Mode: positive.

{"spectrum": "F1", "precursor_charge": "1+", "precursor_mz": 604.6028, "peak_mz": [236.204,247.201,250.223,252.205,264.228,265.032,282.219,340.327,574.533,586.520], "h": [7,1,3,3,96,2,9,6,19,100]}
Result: Ion formula C40H78NO2+; adduct and structure open. This scan alone may not settle the call. Much of the strong signal is not assigned to this ion. tR 1461 s.

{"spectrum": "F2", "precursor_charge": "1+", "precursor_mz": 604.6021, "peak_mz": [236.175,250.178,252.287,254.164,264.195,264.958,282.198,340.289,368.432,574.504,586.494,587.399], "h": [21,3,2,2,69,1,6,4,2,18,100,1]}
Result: Tentative composition C40H78NO2+. This scan alone may not settle the call. Much of the strong signal is not assigned to this ion. tR 1469 s.

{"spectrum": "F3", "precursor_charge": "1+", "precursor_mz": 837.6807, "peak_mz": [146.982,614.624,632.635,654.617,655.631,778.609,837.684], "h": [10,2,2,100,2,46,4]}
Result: Likely the lipid SM 42:1;O2 (C47H95N2O6P, [M+Na]+). tR 1472 s.
Fragment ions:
146.982 C2H5NaO4P+
778.609 C44H86NNaO6P+
837.684 precursor

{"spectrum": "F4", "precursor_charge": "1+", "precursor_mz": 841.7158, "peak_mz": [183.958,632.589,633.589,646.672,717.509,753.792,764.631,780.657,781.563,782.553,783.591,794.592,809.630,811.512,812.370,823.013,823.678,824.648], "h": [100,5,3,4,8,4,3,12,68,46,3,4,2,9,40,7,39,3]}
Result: Ion formula C49H98N2O6P+; adduct and structure open. This scan alone may not settle the call. Much of the strong signal is not assigned to this ion. tR 1477 s.

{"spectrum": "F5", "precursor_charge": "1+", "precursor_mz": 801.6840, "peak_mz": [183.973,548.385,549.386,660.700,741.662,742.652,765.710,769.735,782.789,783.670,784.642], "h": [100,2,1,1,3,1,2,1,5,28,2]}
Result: Tentative composition C46H94N2O6P+. tR 1479 s.

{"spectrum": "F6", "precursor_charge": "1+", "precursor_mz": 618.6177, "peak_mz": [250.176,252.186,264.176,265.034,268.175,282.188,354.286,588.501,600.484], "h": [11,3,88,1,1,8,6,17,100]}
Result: Ion formula C41H80NO2+; adduct and structure open. This scan alone may not settle the call. Much of the strong signal is not assigned to this ion. tR 1486 s.

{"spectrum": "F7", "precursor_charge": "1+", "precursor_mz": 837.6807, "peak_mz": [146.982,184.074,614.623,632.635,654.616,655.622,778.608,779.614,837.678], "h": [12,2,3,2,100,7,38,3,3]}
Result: Likely the lipid SM 42:1;O2 (C47H95N2O6P, [M+Na]+). tR 1487 s.
Fragment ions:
146.982 C2H5NaO4P+
778.608 C44H86NNaO6P+
837.678 precursor

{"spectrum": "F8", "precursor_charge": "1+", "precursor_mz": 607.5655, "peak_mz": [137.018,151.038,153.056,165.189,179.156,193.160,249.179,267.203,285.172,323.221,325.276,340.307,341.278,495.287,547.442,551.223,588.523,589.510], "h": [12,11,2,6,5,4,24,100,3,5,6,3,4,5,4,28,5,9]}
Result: Ion formula C39H75O4+; adduct and structure open. This scan alone may not settle the call. tR 1491 s.

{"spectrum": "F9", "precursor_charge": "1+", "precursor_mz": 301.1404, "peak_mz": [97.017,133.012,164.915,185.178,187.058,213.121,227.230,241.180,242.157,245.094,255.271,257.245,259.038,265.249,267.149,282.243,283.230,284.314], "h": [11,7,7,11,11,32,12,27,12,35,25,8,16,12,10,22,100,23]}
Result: Tentative composition C16H22NaO4+. This scan alone may not settle the call. Much of the strong signal is not assigned to this ion. tR 1491 s.

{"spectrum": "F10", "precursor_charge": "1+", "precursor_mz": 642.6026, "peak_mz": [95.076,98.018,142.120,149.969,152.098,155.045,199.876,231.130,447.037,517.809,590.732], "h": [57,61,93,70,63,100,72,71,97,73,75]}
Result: Tentative composition C39H80NO5+. tR 1496 s.

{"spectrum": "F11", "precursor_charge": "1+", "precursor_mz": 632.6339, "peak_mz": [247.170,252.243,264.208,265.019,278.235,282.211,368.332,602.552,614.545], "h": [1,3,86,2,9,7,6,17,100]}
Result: Tentative composition C42H82NO2+. This scan alone may not settle the call. Much of the strong signal is not assigned to this ion. tR 1504 s.

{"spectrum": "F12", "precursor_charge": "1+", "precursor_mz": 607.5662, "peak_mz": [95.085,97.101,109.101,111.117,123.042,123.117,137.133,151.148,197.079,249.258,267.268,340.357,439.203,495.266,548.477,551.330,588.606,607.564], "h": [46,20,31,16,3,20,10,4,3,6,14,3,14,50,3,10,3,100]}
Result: Ion formula C39H75O4+; adduct and structure open. tR 1505 s.
Fragment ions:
95.085 C7H11+
97.101 C7H13+
109.101 C8H13+
111.117 C8H15+
123.117 C9H15+
137.133 C10H17+
151.148 C11H19+
249.258 C18H33+
267.268 C18H35O+
607.564 precursor

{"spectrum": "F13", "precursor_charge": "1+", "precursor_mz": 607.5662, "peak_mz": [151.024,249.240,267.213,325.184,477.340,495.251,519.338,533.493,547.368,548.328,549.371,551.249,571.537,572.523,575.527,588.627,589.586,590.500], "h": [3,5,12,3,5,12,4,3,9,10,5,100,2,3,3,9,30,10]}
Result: Tentative composition C39H75O4+. This scan alone may not settle the call. tR 1506 s.

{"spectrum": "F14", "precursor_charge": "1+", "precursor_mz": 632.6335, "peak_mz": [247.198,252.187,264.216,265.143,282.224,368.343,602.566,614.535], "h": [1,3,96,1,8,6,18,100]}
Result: Ion formula C42H82NO2+; adduct and structure open. This scan alone may not settle the call. Much of the strong signal is not assigned to this ion. tR 1515 s.

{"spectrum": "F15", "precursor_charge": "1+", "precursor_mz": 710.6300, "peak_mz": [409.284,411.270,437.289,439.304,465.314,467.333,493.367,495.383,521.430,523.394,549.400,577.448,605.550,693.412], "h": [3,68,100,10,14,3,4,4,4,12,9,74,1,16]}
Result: Ion formula C43H84NO6+; adduct and structure open. This scan alone may not settle the call. Much of the strong signal is not assigned to this ion. tR 1516 s.

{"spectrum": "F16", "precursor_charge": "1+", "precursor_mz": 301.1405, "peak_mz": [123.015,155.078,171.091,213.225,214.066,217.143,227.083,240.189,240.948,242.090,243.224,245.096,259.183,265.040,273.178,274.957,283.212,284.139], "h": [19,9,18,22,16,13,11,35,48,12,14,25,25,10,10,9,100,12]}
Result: Tentative composition C16H22NaO4+. This scan alone may not settle the call. Much of the strong signal is not assigned to this ion. tR 1517 s.

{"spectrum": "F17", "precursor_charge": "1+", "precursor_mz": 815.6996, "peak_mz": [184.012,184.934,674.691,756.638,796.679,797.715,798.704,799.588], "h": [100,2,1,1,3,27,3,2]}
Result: Tentative composition C47H96N2O6P+. This scan alone may not settle the call. tR 1518 s.

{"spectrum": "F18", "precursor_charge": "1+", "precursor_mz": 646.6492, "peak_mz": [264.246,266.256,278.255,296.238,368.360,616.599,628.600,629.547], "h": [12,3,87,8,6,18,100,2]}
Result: Ion formula C43H84NO2+; adduct and structure open. This scan alone may not settle the call. Much of the strong signal is not assigned to this ion. tR 1522 s.

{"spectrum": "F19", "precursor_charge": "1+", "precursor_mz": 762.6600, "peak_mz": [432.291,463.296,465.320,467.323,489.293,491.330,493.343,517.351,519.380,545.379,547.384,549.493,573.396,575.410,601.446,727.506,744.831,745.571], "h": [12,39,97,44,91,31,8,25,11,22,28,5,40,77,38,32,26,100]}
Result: Tentative composition C47H88NO6+. Much of the strong signal is not assigned to this ion. tR 1523 s.

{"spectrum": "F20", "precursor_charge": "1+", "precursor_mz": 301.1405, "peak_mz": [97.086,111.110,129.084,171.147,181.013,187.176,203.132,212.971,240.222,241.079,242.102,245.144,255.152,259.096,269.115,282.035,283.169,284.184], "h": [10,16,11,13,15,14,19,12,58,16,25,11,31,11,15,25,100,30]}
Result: Tentative composition C16H22NaO4+. This scan alone may not settle the call. Much of the strong signal is not assigned to this ion. tR 1527 s.

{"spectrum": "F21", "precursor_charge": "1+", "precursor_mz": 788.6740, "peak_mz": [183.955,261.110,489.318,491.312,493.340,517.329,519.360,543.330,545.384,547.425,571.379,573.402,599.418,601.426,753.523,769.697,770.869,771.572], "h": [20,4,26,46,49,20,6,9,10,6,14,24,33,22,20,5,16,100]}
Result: Ion formula C49H90NO6+; adduct and structure open. This scan alone may not settle the call. Much of the strong signal is not assigned to this ion. tR 1528 s.

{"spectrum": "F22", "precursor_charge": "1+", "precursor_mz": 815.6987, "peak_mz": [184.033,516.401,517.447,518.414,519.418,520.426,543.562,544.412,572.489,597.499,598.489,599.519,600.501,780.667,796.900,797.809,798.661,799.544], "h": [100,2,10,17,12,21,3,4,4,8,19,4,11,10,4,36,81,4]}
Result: Tentative composition C51H92NO6+. The selected precursor is its M+1 isotope peak. tR 1531 s.

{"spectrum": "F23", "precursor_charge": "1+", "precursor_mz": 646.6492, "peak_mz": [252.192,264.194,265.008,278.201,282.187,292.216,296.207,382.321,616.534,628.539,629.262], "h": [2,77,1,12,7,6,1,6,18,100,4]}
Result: Ion formula C43H84NO2+; adduct and structure open. This scan alone may not settle the call. Much of the strong signal is not assigned to this ion. tR 1532 s.

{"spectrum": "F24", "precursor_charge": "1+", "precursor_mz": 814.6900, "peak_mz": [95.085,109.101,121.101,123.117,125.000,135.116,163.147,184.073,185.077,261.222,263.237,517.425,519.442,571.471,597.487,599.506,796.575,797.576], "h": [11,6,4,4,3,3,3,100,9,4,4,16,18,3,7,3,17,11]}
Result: Low-mass fragments fit 109.101 C8H13+, 95.085 C7H11+. tR 1532 s.

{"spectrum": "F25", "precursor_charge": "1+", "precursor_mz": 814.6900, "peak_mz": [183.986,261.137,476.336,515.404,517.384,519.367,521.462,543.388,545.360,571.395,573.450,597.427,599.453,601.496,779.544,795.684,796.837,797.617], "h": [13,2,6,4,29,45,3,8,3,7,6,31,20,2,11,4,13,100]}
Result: Ion formula C51H92NO6+; adduct and structure open. This scan alone may not settle the call. Much of the strong signal is not assigned to this ion. tR 1533 s.

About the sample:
MS platform: LTQ Velos ETD
Study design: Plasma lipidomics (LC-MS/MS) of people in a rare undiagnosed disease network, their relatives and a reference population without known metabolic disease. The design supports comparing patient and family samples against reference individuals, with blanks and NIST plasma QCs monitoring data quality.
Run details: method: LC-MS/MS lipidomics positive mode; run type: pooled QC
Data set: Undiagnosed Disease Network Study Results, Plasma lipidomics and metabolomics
